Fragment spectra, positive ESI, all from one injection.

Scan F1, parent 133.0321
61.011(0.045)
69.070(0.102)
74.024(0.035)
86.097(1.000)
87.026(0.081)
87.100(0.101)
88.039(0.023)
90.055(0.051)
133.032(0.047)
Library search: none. No confident formula. Fragments with one fitting formula: 69.070 C5H9+. Eluted at 0.3 min.

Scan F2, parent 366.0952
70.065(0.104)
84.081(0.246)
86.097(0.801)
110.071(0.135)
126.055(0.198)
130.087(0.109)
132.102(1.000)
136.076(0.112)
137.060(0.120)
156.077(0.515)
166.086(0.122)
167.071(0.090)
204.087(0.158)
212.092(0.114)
Likely formula C15H21NO7 ([M+K]+, ion C15H21KNO7+). Another ion of the same compound would help confirm this. Eluted at 0.4 min.

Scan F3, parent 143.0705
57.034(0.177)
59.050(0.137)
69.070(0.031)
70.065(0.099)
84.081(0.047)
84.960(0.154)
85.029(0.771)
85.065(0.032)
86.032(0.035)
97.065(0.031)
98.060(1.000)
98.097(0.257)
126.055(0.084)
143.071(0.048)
Ion formula C7H11O3+; adduct and structure open. Some main peaks are unassigned, so the spectrum may be mixed. Eluted at 0.5 min.

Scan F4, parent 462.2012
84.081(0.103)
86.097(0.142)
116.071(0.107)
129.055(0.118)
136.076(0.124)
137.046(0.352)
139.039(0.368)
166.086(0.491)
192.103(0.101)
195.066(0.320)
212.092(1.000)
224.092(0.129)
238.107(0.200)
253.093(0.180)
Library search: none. No confident formula. Fragments with one fitting formula: 139.039 C7H7O3+, 137.046 C5H5N4O+, 86.097 C5H12N+. Eluted at 0.4 min.

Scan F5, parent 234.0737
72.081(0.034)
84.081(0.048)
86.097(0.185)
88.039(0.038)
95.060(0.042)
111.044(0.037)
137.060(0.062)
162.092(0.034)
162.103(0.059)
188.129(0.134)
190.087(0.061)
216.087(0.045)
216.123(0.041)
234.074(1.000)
Ion formula probably C10H13NNaO4+. Eluted at 0.4 min.

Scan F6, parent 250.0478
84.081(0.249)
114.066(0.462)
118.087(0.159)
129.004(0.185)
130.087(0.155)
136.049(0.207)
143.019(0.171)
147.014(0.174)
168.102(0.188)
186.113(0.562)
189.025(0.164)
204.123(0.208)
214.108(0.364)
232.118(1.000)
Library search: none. No confident formula. Fragments with one fitting formula: 118.087 C5H12NO2+, 114.066 C4H8N3O+, 84.081 C5H10N+. Commonly read as 84.081 (lysine or pipecolate immonium), though other structures fit. Eluted at 0.3 min.

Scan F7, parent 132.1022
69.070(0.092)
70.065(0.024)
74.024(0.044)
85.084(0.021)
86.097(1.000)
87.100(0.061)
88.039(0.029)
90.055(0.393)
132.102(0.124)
[M+H]+ of C6H13NO2; a weak lead is Leucine, CC(C)CC(N)C(=O)O or something close to it. Likely class: Carboxylic acids and derivatives. Eluted at 0.3 min.
Structure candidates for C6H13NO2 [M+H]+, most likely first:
  Leucine, CC(C)CC(N)C(=O)O: 64%
  Isoleucine, CCC(C)C(N)C(=O)O: 5%
  other: 31%

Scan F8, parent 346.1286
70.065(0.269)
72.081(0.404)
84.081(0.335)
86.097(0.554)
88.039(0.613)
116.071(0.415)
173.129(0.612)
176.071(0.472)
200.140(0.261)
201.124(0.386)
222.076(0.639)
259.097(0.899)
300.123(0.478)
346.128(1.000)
Main product ions: 259.097 C15H15O4+, 222.076 C11H12NO4+, 88.039 C3H6NO2+, 86.097 C5H12N+. Ion formula probably C18H20NO6+. Eluted at 0.5 min.

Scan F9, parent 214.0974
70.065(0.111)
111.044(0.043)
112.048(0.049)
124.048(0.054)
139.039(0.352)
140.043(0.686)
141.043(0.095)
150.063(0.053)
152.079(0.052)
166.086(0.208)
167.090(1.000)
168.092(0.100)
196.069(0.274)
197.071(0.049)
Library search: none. No confident formula. Eluted at 0.4 min.

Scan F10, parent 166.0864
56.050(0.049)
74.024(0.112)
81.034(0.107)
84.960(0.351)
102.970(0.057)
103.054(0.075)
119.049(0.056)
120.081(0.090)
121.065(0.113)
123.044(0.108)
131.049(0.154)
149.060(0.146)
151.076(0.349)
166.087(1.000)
Main product ions: 149.060 C9H9O2+, 131.049 C9H7O+, 121.065 C8H9O+, 74.024 C2H4NO2+. Likely formula C9H11NO2 ([M+H]+, ion C9H12NO2+). Eluted at 0.5 min.
Structure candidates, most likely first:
  Phenylalanine, NC(Cc1ccccc1)C(=O)O as [M+H]+: 30%
  Norsalsolinol, Oc1cc2c(cc1O)CNCC2 as [M+H]+: 12%
  Corbadrine, CC(N)C(O)c1ccc(O)c(O)c1 as [M+H-H2O]+: 8%
  other: 50%

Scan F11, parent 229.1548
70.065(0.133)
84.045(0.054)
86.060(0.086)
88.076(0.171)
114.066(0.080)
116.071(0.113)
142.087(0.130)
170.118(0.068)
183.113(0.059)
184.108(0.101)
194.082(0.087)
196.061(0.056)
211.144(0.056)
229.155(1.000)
Ion formula probably C11H21N2O3+. Eluted at 0.3 min.

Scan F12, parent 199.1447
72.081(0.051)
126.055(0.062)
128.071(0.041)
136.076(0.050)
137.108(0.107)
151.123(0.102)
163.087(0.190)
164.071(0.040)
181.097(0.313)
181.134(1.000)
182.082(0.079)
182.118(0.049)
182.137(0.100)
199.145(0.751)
Fragments: 181.134 C10H17N2O+, 151.123 C9H15N2+, 137.108 C8H13N2+, 126.055 C6H8NO2+. Likely formula C10H18N2O2 ([M+H]+, ion C10H19N2O2+). Eluted at 0.4 min.

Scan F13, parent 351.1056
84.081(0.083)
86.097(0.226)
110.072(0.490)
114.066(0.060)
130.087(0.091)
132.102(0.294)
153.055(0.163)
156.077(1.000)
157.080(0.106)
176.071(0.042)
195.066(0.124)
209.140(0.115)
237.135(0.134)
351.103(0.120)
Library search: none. No confident formula. Fragments with one fitting formula: 156.077 C6H10N3O2+, 132.102 C6H14NO2+, 110.072 C5H8N3+. Commonly read as 110.072 (histidine immonium), though other structures fit. Eluted at 0.3 min.

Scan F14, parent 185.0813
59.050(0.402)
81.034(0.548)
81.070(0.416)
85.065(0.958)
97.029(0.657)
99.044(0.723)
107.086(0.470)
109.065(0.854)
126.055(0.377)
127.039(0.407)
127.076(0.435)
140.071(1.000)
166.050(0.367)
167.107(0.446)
Likely formula C9H12O4 ([M+H]+, ion C9H13O4+). Eluted at 0.5 min.

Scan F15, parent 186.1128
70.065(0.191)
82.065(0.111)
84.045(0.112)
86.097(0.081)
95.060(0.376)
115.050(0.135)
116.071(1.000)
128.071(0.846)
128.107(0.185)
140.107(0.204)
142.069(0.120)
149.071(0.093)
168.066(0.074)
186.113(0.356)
Likely formula C9H15NO3 ([M+H]+, ion C9H16NO3+). Eluted at 0.4 min.
Structure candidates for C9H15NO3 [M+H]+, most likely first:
  CC(=O)CCN1CCCC1C(=O)O (in silico): 5%
  1-(2-methylpropanoyl)pyrrolidine-2-carboxylic acid, CC(C)C(=O)N1CCCC1C(=O)O: 5%
  other: 90%

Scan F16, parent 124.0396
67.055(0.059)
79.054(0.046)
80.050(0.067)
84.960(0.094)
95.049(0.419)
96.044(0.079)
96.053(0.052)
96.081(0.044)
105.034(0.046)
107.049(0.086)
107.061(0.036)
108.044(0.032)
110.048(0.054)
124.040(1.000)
Ion formula C6H6NO2+; adduct and structure open. This scan alone may not settle the call. Eluted at 0.3 min.

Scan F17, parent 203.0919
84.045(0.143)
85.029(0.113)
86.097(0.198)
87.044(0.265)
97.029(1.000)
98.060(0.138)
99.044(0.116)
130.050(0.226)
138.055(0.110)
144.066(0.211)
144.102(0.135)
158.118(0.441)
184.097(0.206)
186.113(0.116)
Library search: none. No confident formula. Fragments with one fitting formula: 130.050 C5H8NO3+, 97.029 C5H5O2+, 87.044 C4H7O2+. Eluted at 0.5 min.

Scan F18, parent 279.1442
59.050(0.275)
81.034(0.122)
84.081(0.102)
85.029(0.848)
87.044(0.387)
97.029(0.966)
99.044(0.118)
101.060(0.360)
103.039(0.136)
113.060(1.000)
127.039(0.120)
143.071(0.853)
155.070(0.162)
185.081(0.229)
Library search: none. No confident formula. Fragments with one fitting formula: 143.071 C7H11O3+, 113.060 C6H9O2+, 85.029 C4H5O2+. Eluted at 0.5 min.

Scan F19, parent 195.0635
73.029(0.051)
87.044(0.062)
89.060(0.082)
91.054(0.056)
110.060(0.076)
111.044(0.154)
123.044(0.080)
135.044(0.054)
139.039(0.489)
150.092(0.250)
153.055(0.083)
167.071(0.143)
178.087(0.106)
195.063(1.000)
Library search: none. No confident formula. Fragments with one fitting formula: 153.055 C8H9O3+, 139.039 C7H7O3+, 111.044 C6H7O2+. Eluted at 0.5 min.

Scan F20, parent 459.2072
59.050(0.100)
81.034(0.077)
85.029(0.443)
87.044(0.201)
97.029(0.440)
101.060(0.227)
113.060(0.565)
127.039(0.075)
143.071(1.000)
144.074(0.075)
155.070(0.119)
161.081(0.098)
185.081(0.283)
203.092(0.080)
Ion formula probably C18H35O13+. Eluted at 0.5 min.

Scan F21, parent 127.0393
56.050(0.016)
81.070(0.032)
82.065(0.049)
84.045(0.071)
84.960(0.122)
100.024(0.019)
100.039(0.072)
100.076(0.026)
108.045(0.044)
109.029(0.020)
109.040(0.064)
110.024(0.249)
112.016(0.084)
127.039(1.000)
Ion formula probably C6H7O3+. The call may need more than this one scan. Eluted at 0.5 min.

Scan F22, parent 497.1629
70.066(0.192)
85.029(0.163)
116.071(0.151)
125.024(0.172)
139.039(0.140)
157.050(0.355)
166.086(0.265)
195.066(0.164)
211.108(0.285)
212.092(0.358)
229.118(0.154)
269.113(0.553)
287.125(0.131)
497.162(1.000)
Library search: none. Formula candidates: C18H29N2O14+ (92% of fragment height). Fragments with one fitting formula: 157.050 C7H9O4+, 125.024 C6H5O3+, 70.066 C4H8N+. Commonly read as 70.066 (proline immonium), though other structures fit. Eluted at 0.4 min.

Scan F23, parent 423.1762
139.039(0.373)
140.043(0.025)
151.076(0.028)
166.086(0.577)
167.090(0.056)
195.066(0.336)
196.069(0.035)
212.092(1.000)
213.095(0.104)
Ion formula probably C20H27N2O8+. Eluted at 0.4 min.

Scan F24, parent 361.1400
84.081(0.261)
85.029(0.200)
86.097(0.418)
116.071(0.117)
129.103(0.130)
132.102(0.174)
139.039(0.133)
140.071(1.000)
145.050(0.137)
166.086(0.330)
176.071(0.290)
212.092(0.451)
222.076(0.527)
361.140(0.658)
Ion formula probably C18H21N2O6+. The call may need more than this one scan. Eluted at 0.4 min.

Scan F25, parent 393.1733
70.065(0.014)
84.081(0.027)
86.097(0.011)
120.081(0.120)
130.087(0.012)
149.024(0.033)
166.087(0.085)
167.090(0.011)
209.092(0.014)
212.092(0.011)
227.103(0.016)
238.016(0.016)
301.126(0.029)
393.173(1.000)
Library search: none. No confident formula. Fragments with one fitting formula: 120.081 C8H10N+, 84.081 C5H10N+, 70.065 C4H8N+. Commonly read as 120.081 (phenylalanine immonium), 84.081 (lysine or pipecolate immonium), though other structures fit. Eluted at 0.5 min.

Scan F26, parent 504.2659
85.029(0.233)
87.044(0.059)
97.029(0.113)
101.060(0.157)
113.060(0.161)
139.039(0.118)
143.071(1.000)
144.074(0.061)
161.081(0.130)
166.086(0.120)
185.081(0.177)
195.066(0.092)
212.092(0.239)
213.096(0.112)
Fragments: 212.092 C10H14NO4+, 143.071 C7H11O3+. Ion formula probably C20H42NO13+. Eluted at 0.5 min.

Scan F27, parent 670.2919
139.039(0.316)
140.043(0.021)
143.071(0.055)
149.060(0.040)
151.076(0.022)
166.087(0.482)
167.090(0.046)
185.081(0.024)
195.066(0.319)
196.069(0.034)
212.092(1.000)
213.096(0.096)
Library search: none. No confident formula. Fragments with one fitting formula: 143.071 C7H11O3+, 139.039 C7H7O3+. Eluted at 0.4 min.

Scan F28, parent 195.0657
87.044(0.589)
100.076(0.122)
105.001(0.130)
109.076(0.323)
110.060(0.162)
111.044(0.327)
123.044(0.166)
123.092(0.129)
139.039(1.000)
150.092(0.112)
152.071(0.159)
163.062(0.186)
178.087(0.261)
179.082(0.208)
Ion formula probably C10H11O4+. Eluted at 0.3 min.

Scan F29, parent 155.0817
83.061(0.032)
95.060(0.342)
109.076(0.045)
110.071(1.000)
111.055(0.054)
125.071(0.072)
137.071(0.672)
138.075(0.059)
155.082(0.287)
Likely formula C7H10N2O2 ([M+H]+, ion C7H11N2O2+). Eluted at 0.3 min.
Structure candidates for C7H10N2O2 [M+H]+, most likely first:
  3-(1-methylimidazol-4-yl)propanoic acid, Cn1cnc(CCC(=O)O)c1: 13%
  other: 87%

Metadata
Organism or sample type: Homo sapiens
MS platform: Q Exactive
Study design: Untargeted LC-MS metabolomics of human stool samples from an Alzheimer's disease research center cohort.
Material: stool
Study: U19 Stanford ADRC Samples
Tags: metabolomics, stool samples
Repository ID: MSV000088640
